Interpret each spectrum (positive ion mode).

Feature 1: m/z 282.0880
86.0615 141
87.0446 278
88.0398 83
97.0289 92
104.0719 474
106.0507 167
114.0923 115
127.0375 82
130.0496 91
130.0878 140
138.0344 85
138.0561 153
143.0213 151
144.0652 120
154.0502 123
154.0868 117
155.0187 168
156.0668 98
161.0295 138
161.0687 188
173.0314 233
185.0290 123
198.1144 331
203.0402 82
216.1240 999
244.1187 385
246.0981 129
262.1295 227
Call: Small ions: 138.0561 C7H8NO2+, 104.0719 C4H10NO2+, 87.0446 C4H7O2+. RT 0.3 min.

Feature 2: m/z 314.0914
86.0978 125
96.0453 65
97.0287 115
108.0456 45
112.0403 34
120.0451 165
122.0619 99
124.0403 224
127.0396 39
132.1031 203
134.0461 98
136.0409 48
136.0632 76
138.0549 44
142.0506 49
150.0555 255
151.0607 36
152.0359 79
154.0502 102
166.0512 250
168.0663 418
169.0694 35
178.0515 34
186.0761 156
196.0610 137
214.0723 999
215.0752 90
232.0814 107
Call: Ion formula probably C11H16N5O4S+. A better scan would help confirm this. (p = 0.71). RT 0.3 min.
Structure candidates for C11H15N5O4S [M+H]+, most likely first: 5'-Deoxy-5'-(methylsulfinyl)adenosine, C[S+]([O-])CC1OC(n2cnc3c(N)ncnc32)C(O)C1O (0.30) | something else (0.70)

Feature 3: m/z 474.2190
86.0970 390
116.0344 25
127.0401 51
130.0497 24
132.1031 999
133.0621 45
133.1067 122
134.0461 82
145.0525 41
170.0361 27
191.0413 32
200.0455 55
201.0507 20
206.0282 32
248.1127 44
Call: Small ions: 132.1031 C6H14NO2+, 127.0401 C6H7O3+, 86.0970 C5H12N+. Possible markers: 86.0970 (leucine or isoleucine immonium). RT 0.4 min.

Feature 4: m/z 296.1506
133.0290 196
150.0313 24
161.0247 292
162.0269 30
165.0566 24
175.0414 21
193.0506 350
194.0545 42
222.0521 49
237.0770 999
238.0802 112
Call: Precursor loses C3H9N to 237.0770. Tentatively COc1cc(C=CC(=O)OCC[N+](C)(C)C)cc(O)c1O (C15H22NO5, [M]+). (p = 0.68). RT 1.4 min.
Structure candidates for C15H22NO5 [M]+, most likely first: COc1cc(C=CC(=O)OCC[N+](C)(C)C)cc(O)c1O (0.68) | something else (0.32)

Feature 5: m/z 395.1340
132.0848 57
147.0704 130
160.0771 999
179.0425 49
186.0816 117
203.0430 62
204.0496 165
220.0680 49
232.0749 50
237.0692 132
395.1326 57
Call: Ion formula probably C17H24NaO9+. A better scan would help confirm this. Much of the strong signal is not assigned to this ion. RT 2.6 min.

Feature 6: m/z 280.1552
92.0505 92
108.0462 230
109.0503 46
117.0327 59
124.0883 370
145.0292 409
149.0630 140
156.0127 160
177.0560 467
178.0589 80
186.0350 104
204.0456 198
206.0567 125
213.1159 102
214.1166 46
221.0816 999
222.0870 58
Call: Precursor loses C3H9N to 221.0816. Small ions: 92.0505 C6H6N+. Formula candidates: C15H22NO4+ (44% of fragment height). RT 2.9 min.

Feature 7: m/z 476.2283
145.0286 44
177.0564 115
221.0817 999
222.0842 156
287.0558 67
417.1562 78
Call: Ion formula probably C25H34NO8+. (p = 0.62). RT 3.4 min.

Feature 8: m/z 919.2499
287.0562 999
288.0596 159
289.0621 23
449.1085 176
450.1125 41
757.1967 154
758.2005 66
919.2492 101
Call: Precursor loses C6H10O5 to 757.1967. [M]+ of C42H47O23; a weak lead is COc1cc(C=CC(=O)OCC2OC(Oc3cc4c(OC5OC(CO)C(O)C(O)C5O)cc(O)cc4[o+]c3-c3ccc(O)c(O)c3)C(OC3OCC(O)C(O)C3O)C(O)C2O)ccc1O or something close to it. (p = 0.52). RT 3.7 min.
Structure candidates for C42H47O23 [M]+, most likely first: COc1cc(C=CC(=O)OCC2OC(Oc3cc4c(OC5OC(CO)C(O)C(O)C5O)cc(O)cc4[o+]c3-c3ccc(O)c(O)c3)C(OC3OCC(O)C(O)C3O)C(O)C2O)ccc1O (0.14) | COc1cc(C=CC(=O)OCC2OC(OCC3OC(Oc4cc5c(O)cc(O)cc5[o+]c4-c4ccc(O)c(O)c4)C(OCC4OC(O)C(O)C4O)C(O)C3O)C(O)C(O)C2O)ccc1O (0.08) | Cyanidin 3-xylosyl(feruloylglucosyl)galactoside, COc1cc(C=CC(=O)OCC2OC(OCC3OC(Oc4cc5c(O)cc(O)cc5[o+]c4-c4ccc(O)c(O)c4)C(OC4OCC(O)C(O)C4O)C(O)C3O)C(O)C(O)C2O)ccc1O (0.07) | something else (0.71)

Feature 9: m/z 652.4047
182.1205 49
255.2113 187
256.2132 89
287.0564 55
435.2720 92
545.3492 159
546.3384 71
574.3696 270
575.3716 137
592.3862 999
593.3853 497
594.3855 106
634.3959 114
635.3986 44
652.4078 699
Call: Precursor loses H2O to 634.3959, C2H4O2 to 592.3862. RT 4.2 min.

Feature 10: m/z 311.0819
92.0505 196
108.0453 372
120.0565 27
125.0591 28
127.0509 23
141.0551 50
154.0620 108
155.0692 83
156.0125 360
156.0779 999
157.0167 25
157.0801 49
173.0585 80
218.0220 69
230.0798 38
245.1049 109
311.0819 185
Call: Likely Sulfadimethoxine, COc1cc(NS(=O)(=O)c2ccc(N)cc2)nc(OC)n1 (C12H14N4O4S, [M+H]+). (p = 0.79). RT 4.4 min.
Structure candidates for C12H14N4O4S [M+H]+, most likely first: Sulfadimethoxine, COc1cc(NS(=O)(=O)c2ccc(N)cc2)nc(OC)n1 (0.79) | sulphamoprine, COc1cc(OC)nc(NS(=O)(=O)c2ccc(N)cc2)n1 (0.09) | Sulfadoxine, COc1ncnc(NS(=O)(=O)c2ccc(N)cc2)c1OC (0.05) | something else (0.07)

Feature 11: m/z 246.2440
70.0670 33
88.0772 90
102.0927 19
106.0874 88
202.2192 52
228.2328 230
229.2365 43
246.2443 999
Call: Ion formula C14H32NO2+; adduct and structure open. A better scan would help confirm this. (p = 0.98). RT 5.0 min.

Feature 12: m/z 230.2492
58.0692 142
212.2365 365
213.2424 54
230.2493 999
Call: Ion formula probably C14H32NO+. RT 6.1 min.

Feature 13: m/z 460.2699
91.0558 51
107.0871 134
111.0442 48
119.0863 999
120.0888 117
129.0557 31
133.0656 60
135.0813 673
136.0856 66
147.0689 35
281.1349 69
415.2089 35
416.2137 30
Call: Ion formula probably C26H38NO6+. A better scan would help confirm this. (p = 0.70). RT 6.3 min.

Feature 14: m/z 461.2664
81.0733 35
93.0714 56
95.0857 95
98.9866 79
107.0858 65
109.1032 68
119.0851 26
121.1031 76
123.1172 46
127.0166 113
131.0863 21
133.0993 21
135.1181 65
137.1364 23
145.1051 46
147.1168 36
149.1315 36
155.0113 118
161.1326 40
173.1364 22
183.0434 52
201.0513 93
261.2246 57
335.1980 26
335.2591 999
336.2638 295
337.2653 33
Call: Ion formula probably C23H42O7P+. A better scan would help confirm this. (p = 0.55). RT 7.0 min.
Structure candidates for C23H41O7P [M+H]+, most likely first: CCC=CCC=CCC=CCCCCCCCC(=O)OCC(O)COP(=O)(O)OCC (0.23) | something else (0.77)

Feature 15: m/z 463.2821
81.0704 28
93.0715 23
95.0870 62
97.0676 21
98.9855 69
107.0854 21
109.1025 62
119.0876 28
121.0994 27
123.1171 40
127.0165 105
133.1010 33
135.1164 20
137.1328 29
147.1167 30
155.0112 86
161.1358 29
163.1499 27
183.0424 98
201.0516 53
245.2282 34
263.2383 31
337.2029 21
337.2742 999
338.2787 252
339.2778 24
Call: Fragments: 183.0424 C5H12O5P+, 127.0165 C2H8O4P+. Ion formula C23H44O7P+; adduct and structure open. RT 7.4 min.

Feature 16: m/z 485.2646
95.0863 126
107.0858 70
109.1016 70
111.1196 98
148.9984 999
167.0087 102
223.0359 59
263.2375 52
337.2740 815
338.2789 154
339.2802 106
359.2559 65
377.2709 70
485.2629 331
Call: [M+Na]+ of C23H43O7P; a weak lead is CCCCCC=CCC=CCCCCCCCC(=O)OCC(O)COP(=O)(O)OCC or something close to it. Likely class: Glycerophospholipids. (p = 0.52). RT 7.5 min.
Structure candidates for C23H43O7P [M+Na]+, most likely first: CCCCCC=CCC=CCCCCCCCC(=O)OCC(O)COP(=O)(O)OCC (0.35) | CCCCCC=CCC=CCCCCCCCC(=O)OCC(O)COP(=O)(OC)OC (in silico) (0.07) | something else (0.58)

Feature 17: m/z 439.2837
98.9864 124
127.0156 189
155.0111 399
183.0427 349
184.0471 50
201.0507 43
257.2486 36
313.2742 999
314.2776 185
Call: [M+H]+ of C21H43O7P; a weak lead is CCCCCCCCCCCCCCCC(=O)OCC(O)COP(=O)(O)OCC or something close to it. (p = 0.69). RT 7.9 min.
Structure candidates for C21H43O7P [M+H]+, most likely first: CCCCCCCCCCCCCCCC(=O)OCC(O)COP(=O)(O)OCC (0.69) | CCCCCCCCCCCCCCCC(=O)OCC(O)COP(=O)(OC)OC (0.07) | something else (0.24)

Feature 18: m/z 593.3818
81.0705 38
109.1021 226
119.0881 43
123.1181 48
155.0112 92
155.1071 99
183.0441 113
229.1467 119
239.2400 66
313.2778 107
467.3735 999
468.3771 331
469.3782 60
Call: Ion formula probably C30H58O9P+. Another ion of the same compound would help confirm this. RT 9.2 min.

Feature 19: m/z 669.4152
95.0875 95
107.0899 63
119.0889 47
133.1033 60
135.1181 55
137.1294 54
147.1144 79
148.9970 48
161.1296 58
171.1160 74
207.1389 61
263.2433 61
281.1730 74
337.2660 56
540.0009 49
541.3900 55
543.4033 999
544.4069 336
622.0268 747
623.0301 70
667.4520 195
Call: Small ions: 161.1296 C7H17N2O2+, 135.1181 C10H15+. RT 9.5 min.

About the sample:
Source given for the study: food metagenome
Mass spectrometer: maXis
Sample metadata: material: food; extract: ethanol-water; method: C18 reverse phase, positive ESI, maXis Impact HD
Data set: GFOP - Food - Plate1-26;28
Tags: Food, Global FoodOmics, GFOP, Beverage
Repository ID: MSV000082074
